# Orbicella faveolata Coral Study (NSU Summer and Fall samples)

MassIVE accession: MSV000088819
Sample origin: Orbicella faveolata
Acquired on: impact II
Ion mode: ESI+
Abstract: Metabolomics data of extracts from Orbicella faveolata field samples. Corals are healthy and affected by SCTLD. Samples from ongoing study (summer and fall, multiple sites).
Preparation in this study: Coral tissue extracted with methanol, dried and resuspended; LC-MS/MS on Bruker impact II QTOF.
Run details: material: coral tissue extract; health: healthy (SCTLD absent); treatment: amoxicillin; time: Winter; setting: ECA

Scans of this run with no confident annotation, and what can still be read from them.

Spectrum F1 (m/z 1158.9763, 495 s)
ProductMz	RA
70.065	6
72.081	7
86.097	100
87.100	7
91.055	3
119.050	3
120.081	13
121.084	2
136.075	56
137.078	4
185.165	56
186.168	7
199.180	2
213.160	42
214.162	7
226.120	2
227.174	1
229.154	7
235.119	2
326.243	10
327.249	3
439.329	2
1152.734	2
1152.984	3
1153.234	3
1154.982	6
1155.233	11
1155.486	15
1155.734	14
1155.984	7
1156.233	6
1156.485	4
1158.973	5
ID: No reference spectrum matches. Formula: undetermined. Low-mass fragments fit 136.075 C8H10NO+, 120.081 C8H10N+, 86.097 C5H12N+, 72.081 C4H10N+, 70.065 C4H8N+. Possible markers: 136.075 (tyrosine immonium), 86.097 (leucine or isoleucine immonium).

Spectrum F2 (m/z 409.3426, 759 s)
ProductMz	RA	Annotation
84.081	100	C5H10N+
85.084	3
130.086	22	C6H12NO2+
131.089	3
147.113	6	C6H15N2O2+
409.340	47	C24H45N2O3+ (precursor)
ID: C24H45N2O3+; most likely C24H44N2O3 as [M+H]+. No structure assigned.

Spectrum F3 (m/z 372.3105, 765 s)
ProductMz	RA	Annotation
85.029	100	C4H5O2+
144.101	4
372.309	55	C21H42NO4+ (precursor)
ID: The ion is C21H42NO4+. A better scan would help confirm this.

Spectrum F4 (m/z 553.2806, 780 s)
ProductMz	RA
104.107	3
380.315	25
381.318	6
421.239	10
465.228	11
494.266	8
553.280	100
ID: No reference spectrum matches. Formula: undetermined. Losses from the precursor: C5H8O4 to 421.239. Low-mass fragments fit 104.107 C5H14NO+.

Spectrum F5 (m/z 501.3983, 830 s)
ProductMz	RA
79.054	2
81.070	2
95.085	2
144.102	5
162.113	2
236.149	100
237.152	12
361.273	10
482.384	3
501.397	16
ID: Ion formula probably C28H54NO6+. What was isolated is the M+1 isotope of that ion.

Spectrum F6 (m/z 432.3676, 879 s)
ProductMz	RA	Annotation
70.065	38	C4H8N+
88.039	9	C3H6NO2+
116.071	44	C5H10NO2+
162.113	4	C7H16NO3+
432.368	100	C24H50NO5+ (precursor)
ID: Ion formula probably C24H50NO5+.

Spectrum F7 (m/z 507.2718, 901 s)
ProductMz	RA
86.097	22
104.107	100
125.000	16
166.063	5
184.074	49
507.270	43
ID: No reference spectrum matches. Formula: undetermined. Low-mass fragments fit 104.107 C5H14NO+, 86.097 C5H12N+. Possible markers: 104.107 (choline).

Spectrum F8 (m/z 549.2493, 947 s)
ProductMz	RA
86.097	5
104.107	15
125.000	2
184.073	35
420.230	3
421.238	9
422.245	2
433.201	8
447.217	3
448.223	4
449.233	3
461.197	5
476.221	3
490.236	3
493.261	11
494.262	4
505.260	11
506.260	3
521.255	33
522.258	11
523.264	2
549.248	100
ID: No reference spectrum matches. Formula: undetermined. Losses from the precursor: CO to 521.255, CO2 to 505.260. Low-mass fragments fit 104.107 C5H14NO+, 86.097 C5H12N+. Possible markers: 104.107 (choline).

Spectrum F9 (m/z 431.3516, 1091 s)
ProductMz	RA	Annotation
79.054	9	C6H7+
81.070	31	C6H9+
83.086	12	C6H11+
91.055	12	C7H7+
93.070	19	C7H9+
95.086	30	C7H11+
97.101	11	C7H13+
105.070	16	C8H9+
107.086	16	C8H11+
109.101	19	C8H13+
119.085	11	C9H11+
121.101	16	C9H13+
123.116	9	C9H15+
131.086	13	C10H11+
133.101	10	C10H13+
135.080	8	C9H11O+
135.118	9	C10H15+
145.101	14	C11H13+
147.117	11	C11H15+
149.096	10	C10H13O+
149.132	7	C11H17+
157.101	7	C12H13+
159.116	8	C12H15+
161.095	15	C11H13O+
161.132	6	C12H17+
171.116	6	C13H15+
173.097	22	C12H13O+
175.112	22	C12H15O+
187.113	7	C13H15O+
191.106	20	C12H15O2+
192.110	7
233.227	6	C17H29+
395.332	15	C28H43O+
413.340	30
414.346	7
431.351	100	C28H47O3+ (precursor)
ID: C28H47O3+; most likely C28H46O3 as [M+H]+. No structure assigned. Likely class: Steroids and steroid derivatives.
Ranked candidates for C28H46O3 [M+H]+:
- 0.08 CCC1(O)CCC2(C)C(=CC(=O)C3C2CCC2(C)C(C(C)CCC(C)(C)O)CCC32)C1
- 0.05 CC(CO)CCCC(C)C1CCC2(C)C3C(=O)C=C4CC(O)CCC4(C)C3CCC12C
- 0.03 CC(C)C(C)CCC(C)C1CCC2C1(C)CCC1C23C=CC2(CC(O)CCC12C)OO3
- 0.84 something else

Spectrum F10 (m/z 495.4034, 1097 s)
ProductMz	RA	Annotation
81.070	6	C6H9+
83.086	9	C6H11+
85.101	6	C6H13+
95.085	10	C7H11+
97.101	9	C7H13+
107.085	5	C8H11+
109.065	9	C7H9O+
109.101	8	C8H13+
111.117	7	C8H15+
121.101	4	C9H13+
123.081	9	C8H11O+
125.059	19	C7H9O2+
127.075	20	C7H11O2+
137.059	7	C8H9O2+
139.075	74	C8H11O2+
140.078	7
149.060	5	C9H9O2+
151.075	6	C9H11O2+
177.091	8	C11H13O2+
445.367	13	C29H49O3+
477.391	100
478.396	27
ID: C30H55O5+; most likely C30H54O5 as [M+H]+. No structure assigned.

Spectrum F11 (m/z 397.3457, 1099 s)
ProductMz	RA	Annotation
69.070	9	C5H9+
81.070	15	C6H9+
83.085	16	C6H11+
93.070	10	C7H9+
95.086	11	C7H11+
97.101	20	C7H13+
105.070	9	C8H9+
107.085	9	C8H11+
109.101	11	C8H13+
119.086	10	C9H11+
131.086	13	C10H11+
133.100	11
142.159	16
143.086	13	C11H11+
145.101	16	C11H13+
155.085	9	C12H11+
157.101	31	C12H13+
159.117	24	C12H15+
169.102	18	C13H13+
170.190	43
171.116	19	C13H15+
173.132	9	C13H17+
183.116	23	C14H15+
185.132	19
197.132	26	C15H17+
198.139	8
199.148	21	C15H19+
211.148	37	C16H19+
212.152	8
213.162	20
225.164	22	C17H21+
239.179	17	C18H23+
253.195	12	C19H25+
379.335	39	C28H43+
380.339	14
397.346	100	C28H45O+ (precursor)
ID: The ion is C28H45O+. Likely class: Steroids and steroid derivatives.

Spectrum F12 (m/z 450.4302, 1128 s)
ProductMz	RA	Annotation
69.071	3
81.070	3
83.086	6	C6H11+
95.086	5	C7H11+
97.101	6	C7H13+
170.190	100	C11H24N+
171.194	11
188.200	11	C11H26NO+
358.295	12
358.799	5
432.419	8	C29H54NO+
450.430	36	C29H56NO2+ (precursor)
ID: Ion formula probably C29H56NO2+.

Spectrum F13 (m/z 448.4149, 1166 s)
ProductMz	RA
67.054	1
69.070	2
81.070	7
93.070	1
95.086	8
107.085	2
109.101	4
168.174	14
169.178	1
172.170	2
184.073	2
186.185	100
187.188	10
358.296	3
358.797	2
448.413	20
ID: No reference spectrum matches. Ranked ion formulas (unconfirmed): C29H54NO2+ (score 0.78, explains 76%). The first would be C29H53NO2 as [M+H]+. Under C29H54NO2+: fragment formulas: 186.185 C11H24NO+, 168.174 C11H22N+, 109.101 C8H13+, 95.086 C7H11+, 81.070 C6H9+.

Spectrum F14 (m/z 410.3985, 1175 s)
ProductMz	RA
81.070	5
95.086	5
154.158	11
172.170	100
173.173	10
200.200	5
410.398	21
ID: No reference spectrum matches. Ranked ion formulas (unconfirmed): C26H52NO2+ (score 0.48, explains 62%). Low-mass fragments fit 172.170 C10H22NO+, 95.086 C7H11+, 81.070 C6H9+.

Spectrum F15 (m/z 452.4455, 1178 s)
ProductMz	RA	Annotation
83.085	5	C6H11+
88.039	4	C3H6NO2+
95.086	7	C7H11+
97.102	10	C7H13+
170.190	100	C11H24N+
171.193	12
188.201	14	C11H26NO+
225.165	4
358.296	33
358.796	24
359.299	6
434.436	7	C29H56NO+
452.445	44	C29H58NO2+ (precursor)
ID: C29H58NO2+; most likely C29H57NO2 as [M+H]+. No structure assigned.

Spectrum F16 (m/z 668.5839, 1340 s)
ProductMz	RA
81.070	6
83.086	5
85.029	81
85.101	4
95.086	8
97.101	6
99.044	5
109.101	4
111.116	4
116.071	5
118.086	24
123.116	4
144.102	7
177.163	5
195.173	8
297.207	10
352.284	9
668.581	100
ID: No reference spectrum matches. Formula: undetermined. Low-mass fragments fit 144.102 C7H14NO2+, 118.086 C5H12NO2+, 116.071 C5H10NO2+, 111.116 C8H15+, 99.044 C5H7O2+, 97.101 C7H13+, 95.086 C7H11+, 85.029 C4H5O2+, 81.070 C6H9+.
